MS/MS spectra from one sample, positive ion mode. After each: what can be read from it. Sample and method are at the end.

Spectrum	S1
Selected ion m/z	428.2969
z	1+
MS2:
(75.0265) 100 <C3H7S+>
(92.0527) 25 <C3H10NS+>
(107.0853) 7 <C8H11+>
(133.1009) 5 <C10H13+>
(159.1165) 7 <C12H15+>
(174.0946) 12 <C8H16NOS+>
(199.1485) 7 <C15H19+>
(209.1327) 15 <C16H17+>
(213.1636) 10 <C16H21+>
(227.1435) 7 <C16H19O+>
(227.1788) 8 <C17H23+>
(319.2421) 14 <C24H31+ (loss of C3H11NOS)>
(337.2519) 26 <C24H33O+ (loss of C3H9NS)>
(428.2978) 38 <C27H42NOS+ precursor>
$$$$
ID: Ion formula probably C27H42NOS+. Retention time: 308 s.
Possible structures for C27H45NO3S [M+H-2H2O]+ (probability): CSCCNC(=O)CCC(C)C1CCC2C3C=CC4CC(O)CCC4(C)C3CC(O)C12C (in silico) 19% | none of these 81%

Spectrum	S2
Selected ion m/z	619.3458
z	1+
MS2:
(148.0731) 22 <C7H11NNaO+>
(184.0730) 3
(202.0836) 88 <C10H13NNaO2+>
(203.0870) 6
(315.1671) 100
(316.1706) 11
(327.1673) 21
(328.1710) 2
$$$$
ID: [M+Na]+ of C33H48N4O6, probably Stercobilinogen, CCC1C(=O)NC(Cc2[nH]c(Cc3[nH]c(CC4NC(=O)C(C)C4CC)c(C)c3CCC(=O)O)c(CCC(=O)O)c2C)C1C. Retention time: 309 s.
Possible structures for C33H48N4O6 [M+Na]+ (probability): Stercobilinogen, CCC1C(=O)NC(Cc2[nH]c(Cc3[nH]c(CC4NC(=O)C(C)C4CC)c(C)c3CCC(=O)O)c(CCC(=O)O)c2C)C1C 77% | none of these 23%

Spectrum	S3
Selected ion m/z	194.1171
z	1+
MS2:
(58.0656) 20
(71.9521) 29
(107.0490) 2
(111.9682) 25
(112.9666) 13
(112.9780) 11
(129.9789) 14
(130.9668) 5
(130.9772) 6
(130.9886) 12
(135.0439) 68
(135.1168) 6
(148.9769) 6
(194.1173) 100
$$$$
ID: C11H16NO2+; most likely C11H16NO2 as [M]+. No structure assigned. Retention time: 311 s.

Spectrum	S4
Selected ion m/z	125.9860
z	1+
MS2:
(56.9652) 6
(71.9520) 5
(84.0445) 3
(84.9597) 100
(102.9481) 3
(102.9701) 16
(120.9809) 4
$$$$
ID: Reads as calcium adduct ion (CaC3H4NO2+). Retention time: 312 s.

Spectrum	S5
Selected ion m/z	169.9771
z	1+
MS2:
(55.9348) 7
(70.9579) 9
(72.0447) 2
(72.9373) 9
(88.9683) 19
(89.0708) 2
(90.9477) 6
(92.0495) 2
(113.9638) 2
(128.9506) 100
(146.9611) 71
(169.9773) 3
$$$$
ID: Likely inorganic or metal-containing ion. Retention time: 317 s.

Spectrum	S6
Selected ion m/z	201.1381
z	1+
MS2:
(89.0491) 2
(95.0862) 2 <C7H11+ (loss of C6H6N2)>
(99.0502) 2
(105.0701) 2 <C8H9+ (loss of C5H8N2)>
(107.0855) 2 <C8H11+ (loss of C5H6N2)>
(119.0851) 2 <C9H11+ (loss of C4H6N2)>
(131.0859) 3 <C10H11+ (loss of C3H6N2)>
(145.1017) 7 <C11H13+ (loss of C2H4N2)>
(159.1175) 11 <C12H15+ (loss of CH2N2)>
(186.1154) 2 <C12H14N2+•>
(201.1393) 100 <C13H17N2+ precursor>
$$$$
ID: C13H17N2+; most likely C13H16N2 as [M+H]+. No structure assigned. Retention time: 318 s.

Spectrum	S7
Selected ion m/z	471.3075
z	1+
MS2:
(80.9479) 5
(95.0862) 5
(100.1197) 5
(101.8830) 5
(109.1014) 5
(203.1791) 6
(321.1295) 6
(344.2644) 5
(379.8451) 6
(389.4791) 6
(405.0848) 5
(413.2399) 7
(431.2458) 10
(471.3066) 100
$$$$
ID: Ion formula probably C27H44NaO5+. A better scan would help confirm this. Retention time: 320 s.

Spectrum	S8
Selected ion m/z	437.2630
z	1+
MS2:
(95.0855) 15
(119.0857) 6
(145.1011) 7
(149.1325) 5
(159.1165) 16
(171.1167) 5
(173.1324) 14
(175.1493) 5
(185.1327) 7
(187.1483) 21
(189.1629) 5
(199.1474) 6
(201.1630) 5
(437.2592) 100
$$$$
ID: By mass alone: 173.1324 C13H17+, 171.1167 C13H15+, 159.1165 C12H15+, 149.1325 C11H17+, 145.1011 C11H13+, 119.0857 C9H11+, 95.0855 C7H11+. Formula candidates: C23H37N2O6+ (score 0.23, explains 92%). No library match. Retention time: 322 s.

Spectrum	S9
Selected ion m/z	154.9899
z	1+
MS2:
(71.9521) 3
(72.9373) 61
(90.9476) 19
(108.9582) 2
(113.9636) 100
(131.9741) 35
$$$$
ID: Likely inorganic or metal-containing ion. Retention time: 325 s.

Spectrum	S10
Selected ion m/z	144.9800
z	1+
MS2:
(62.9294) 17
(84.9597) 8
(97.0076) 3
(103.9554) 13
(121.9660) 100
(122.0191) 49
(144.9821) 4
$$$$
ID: Likely inorganic or metal-containing ion. Retention time: 329 s.

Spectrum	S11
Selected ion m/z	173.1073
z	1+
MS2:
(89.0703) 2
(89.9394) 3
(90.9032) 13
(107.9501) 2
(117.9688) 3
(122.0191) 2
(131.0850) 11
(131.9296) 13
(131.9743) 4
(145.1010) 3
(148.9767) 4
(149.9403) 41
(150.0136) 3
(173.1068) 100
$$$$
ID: Likely inorganic or metal-containing ion. A better scan would help confirm this. Retention time: 331 s.

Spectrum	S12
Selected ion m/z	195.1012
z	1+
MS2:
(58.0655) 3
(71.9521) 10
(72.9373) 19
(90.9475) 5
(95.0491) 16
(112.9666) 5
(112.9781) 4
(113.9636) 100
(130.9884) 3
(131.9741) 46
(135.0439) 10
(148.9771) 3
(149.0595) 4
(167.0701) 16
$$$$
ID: C11H15O3+; most likely C11H14O3 as [M+H]+. No structure assigned. Some main peaks are unassigned, so the spectrum may be mixed. Retention time: 332 s.

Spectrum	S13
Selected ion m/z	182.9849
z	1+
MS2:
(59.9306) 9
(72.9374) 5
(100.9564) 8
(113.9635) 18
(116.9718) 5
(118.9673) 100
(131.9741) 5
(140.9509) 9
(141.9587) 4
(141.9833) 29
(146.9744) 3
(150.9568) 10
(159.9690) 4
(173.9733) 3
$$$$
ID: Likely inorganic or metal-containing ion. Retention time: 333 s.

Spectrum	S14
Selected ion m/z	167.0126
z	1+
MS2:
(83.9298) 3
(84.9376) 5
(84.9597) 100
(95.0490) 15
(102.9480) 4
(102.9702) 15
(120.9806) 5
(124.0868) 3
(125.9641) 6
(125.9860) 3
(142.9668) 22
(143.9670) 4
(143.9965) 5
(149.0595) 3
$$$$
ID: Likely inorganic or metal-containing ion. Retention time: 339 s.

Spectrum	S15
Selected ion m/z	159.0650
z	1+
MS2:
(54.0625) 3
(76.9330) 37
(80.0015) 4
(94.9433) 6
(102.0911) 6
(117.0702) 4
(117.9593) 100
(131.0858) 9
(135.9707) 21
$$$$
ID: Likely inorganic or metal-containing ion. Retention time: 341 s.

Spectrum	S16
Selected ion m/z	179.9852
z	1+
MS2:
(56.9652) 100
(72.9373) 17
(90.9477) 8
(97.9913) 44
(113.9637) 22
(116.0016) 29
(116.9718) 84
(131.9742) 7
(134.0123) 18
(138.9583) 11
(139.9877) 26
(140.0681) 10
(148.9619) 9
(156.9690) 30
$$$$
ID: Likely inorganic or metal-containing ion. Retention time: 342 s.

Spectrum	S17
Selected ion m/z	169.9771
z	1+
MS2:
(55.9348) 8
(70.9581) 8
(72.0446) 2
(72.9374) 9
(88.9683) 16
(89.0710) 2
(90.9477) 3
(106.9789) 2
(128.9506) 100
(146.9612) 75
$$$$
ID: Likely inorganic or metal-containing ion. Retention time: 343 s.

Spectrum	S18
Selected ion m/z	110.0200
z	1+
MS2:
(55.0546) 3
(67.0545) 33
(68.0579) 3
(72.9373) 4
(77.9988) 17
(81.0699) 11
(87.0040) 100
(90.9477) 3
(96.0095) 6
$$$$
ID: Formula: undetermined. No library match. Retention time: 343 s.

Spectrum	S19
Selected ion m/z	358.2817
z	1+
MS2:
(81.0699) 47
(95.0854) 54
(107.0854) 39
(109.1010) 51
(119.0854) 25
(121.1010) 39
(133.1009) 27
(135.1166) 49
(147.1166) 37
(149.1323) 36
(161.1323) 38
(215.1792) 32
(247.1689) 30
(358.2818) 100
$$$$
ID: By mass alone: 161.1323 C12H17+, 149.1323 C11H17+, 147.1166 C11H15+, 135.1166 C10H15+, 133.1009 C10H13+, 121.1010 C9H13+, 119.0854 C9H11+, 109.1010 C8H13+, 107.0854 C8H11+, 95.0854 C7H11+, 81.0699 C6H9+. Formula: undetermined. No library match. Retention time: 343 s.

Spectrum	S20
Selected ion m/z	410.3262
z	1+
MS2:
(68.0305) 16
(81.0697) 22 <C6H9+>
(95.0855) 30 <C7H11+>
(119.0855) 26 <C9H11+>
(144.8635) 19
(147.1167) 20 <C11H15+>
(159.1171) 24 <C12H15+>
(173.1330) 27 <C13H17+>
(335.1438) 35
(357.2785) 100 <C24H37O2+ (loss of 2 H2O + NH3)>
(407.1671) 30
$$$$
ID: Likely ChenoDeoxyCholic acid, CC(CCC(=O)O)C1CCC2C3C(O)CC4CC(O)CCC4(C)C3CCC12C or a close isomer (C24H40O4, [M+NH4]+). Retention time: 344 s.
Possible structures for C24H40O4 [M+NH4]+ (probability): CC(CCC(=O)O)C1CCC2C3CCC4CC(O)CCC4(C)C3C(O)CC12C 7% | 11beta,12beta-Dihydroxy-5beta-cholan-24-oic Acid, CC(CCC(=O)O)C1CCC2C3CCC4CCCCC4(C)C3C(O)C(O)C12C 5% | Hyodeoxycholic acid, CC(CCC(=O)O)C1CCC2C3CC(O)C4CC(O)CCC4(C)C3CCC12C 4% | Deoxycholic acid, CC(CCC(=O)O)C1CCC2C3CCC4CC(O)CCC4(C)C3CC(O)C12C 4% | ChenoDeoxyCholic acid, CC(CCC(=O)O)C1CCC2C3C(O)CC4CC(O)CCC4(C)C3CCC12C 3% | none of these 77%

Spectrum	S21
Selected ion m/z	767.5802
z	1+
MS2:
(81.0700) 9 <C6H9+>
(95.0854) 7 <C7H11+>
(135.1171) 7 <C10H15+>
(147.1165) 6 <C11H15+>
(161.1324) 6 <C12H17+>
(175.1481) 8 <C13H19+>
(195.1379) 8 <C12H19O2+>
(215.1792) 10 <C16H23+>
(247.1695) 7 <C16H23O2+>
(261.1844) 6 <C17H25O2+>
(321.2572) 6 <C24H33+>
(339.2682) 16 <C24H35O+>
(357.2787) 100 <C24H37O2+>
(358.2813) 14
$$$$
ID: Tentatively CC(CCC(=O)OC1CCC2(C)C(CCC3C2CC(O)C2(C)C(C(C)CCC(=O)O)CCC32)C1)C1CCC2C3CCC4CC(O)CCC4(C)C3CC(O)C12C or a related isomer (C48H78O7, [M+H]+). Likely class: Steroids and steroid derivatives. Retention time: 346 s.

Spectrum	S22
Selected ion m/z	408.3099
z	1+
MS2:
(95.0854) 5 <C7H11+>
(109.1012) 9 <C8H13+>
(119.0854) 5 <C9H11+>
(121.1009) 8 <C9H13+>
(147.1165) 8 <C11H15+>
(149.1328) 9 <C11H17+>
(159.1166) 11 <C12H15+>
(319.2415) 10 <C24H31+ (loss of H11NO4)>
(337.2519) 42 <C24H33O+ (loss of H9NO3)>
(338.2544) 4
(355.2628) 100 <C24H35O2+ (loss of 2 H2O + NH3)>
(356.2669) 16
(373.2729) 33 <C24H37O3+ (loss of H2O + NH3)>
(408.3083) 4 <C24H42NO4+ precursor>
$$$$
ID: Tentatively 7alpha-hydroxy-3-oxo-5beta-cholan-24-oate, CC(CCC(=O)O)C1CCC2C3C(O)CC4CC(=O)CCC4(C)C3CCC12C or a related isomer (C24H38O4, [M+NH4]+). Retention time: 348 s.
Possible structures for C24H38O4 [M+NH4]+ (probability): Apocholic acid, CC(CCC(=O)O)C1CCC2=C3CCC4CC(O)CCC4(C)C3CC(O)C21C 30% | 7alpha-hydroxy-3-oxo-5beta-cholan-24-oate, CC(CCC(=O)O)C1CCC2C3C(O)CC4CC(=O)CCC4(C)C3CCC12C 12% | none of these 58%

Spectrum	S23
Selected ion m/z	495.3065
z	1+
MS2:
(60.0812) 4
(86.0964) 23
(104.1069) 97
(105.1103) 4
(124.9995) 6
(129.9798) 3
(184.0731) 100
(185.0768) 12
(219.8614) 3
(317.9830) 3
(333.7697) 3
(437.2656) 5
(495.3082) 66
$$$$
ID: By mass alone: 104.1069 C5H14NO+, 86.0964 C5H12N+. Formula candidates: C26H43N2O7+ (score 0.21, explains 74%). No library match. Retention time: 348 s.

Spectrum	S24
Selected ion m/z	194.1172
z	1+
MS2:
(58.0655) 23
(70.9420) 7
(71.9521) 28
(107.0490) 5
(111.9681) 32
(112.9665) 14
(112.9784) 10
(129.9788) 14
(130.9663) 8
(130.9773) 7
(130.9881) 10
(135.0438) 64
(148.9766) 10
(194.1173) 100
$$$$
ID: C11H16NO2+; most likely C11H16NO2 as [M]+. No structure assigned. Retention time: 350 s.

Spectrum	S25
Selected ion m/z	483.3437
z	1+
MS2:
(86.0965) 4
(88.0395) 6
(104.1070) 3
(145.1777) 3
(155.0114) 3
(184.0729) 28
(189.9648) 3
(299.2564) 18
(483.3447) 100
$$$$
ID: By mass alone: 104.1070 C5H14NO+, 88.0395 C3H6NO2+, 86.0965 C5H12N+. Formula: undetermined. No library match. Retention time: 350 s.

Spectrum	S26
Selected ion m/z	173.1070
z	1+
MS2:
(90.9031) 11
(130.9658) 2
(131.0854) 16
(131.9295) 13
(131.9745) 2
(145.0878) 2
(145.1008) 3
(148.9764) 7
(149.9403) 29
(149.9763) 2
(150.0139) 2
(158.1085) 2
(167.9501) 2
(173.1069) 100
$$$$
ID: Likely inorganic or metal-containing ion. A better scan would help confirm this. Retention time: 351 s.

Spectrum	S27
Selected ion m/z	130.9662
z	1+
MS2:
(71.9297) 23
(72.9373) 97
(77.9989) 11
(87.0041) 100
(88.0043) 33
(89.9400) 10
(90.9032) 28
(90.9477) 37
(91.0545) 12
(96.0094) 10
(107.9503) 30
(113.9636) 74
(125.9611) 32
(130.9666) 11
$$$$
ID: Likely inorganic or metal-containing ion. Retention time: 351 s.

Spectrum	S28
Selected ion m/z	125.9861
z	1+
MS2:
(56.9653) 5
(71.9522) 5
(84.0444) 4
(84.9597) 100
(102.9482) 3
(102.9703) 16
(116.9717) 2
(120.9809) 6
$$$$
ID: Reads as calcium adduct ion (CaC3H4NO2+). Retention time: 352 s.

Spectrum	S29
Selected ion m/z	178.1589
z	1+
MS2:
(56.9131) 2
(58.0168) 2
(58.0657) 5 <C3H8N+ (loss of C9H12)>
(67.0295) 2
(91.0542) 5 <C7H7+ (loss of C5H13N)>
(95.0852) 4 <C7H11+ (loss of C5H9N)>
(102.9486) 2
(107.0854) 4 <C8H11+ (loss of C4H9N)>
(119.0493) 19
(121.1009) 8 <C9H13+ (loss of C3H7N)>
(134.0962) 11 <C9H12N+ (loss of C3H8)>
(155.9744) 9
(178.1586) 100 <C12H20N+ precursor>
$$$$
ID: Ion formula probably C12H20N+. Retention time: 355 s.

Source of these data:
Source: Rattus
MS platform: Q Exactive
Preparation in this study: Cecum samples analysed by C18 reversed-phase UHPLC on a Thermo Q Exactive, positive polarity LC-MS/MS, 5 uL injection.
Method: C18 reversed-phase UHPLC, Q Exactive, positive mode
Material: cecum
Project: SEED - Rat Cecum
